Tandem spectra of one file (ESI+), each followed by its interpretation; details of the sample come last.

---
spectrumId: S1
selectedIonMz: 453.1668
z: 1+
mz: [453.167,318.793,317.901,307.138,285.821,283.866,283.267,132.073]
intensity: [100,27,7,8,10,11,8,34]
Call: Best ion formula, uncertain: C24H30KO6+. This scan alone may not settle the call. RT 14.3 min.

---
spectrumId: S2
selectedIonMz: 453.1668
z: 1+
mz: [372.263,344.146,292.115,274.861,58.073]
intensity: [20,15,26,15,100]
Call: Best ion formula, uncertain: C24H30KO6+. This scan alone may not settle the call. Some main peaks are unassigned, so the spectrum may be mixed. RT 14.3 min.

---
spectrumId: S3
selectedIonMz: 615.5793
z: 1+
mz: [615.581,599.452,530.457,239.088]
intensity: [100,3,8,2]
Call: Best ion formula, uncertain: C38H76N2NaO2+. This ion alone may not settle the call. RT 14.4 min.

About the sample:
Source: Tunicata
Mass spectrometer: 6545 Q-TOF LC/MS
Study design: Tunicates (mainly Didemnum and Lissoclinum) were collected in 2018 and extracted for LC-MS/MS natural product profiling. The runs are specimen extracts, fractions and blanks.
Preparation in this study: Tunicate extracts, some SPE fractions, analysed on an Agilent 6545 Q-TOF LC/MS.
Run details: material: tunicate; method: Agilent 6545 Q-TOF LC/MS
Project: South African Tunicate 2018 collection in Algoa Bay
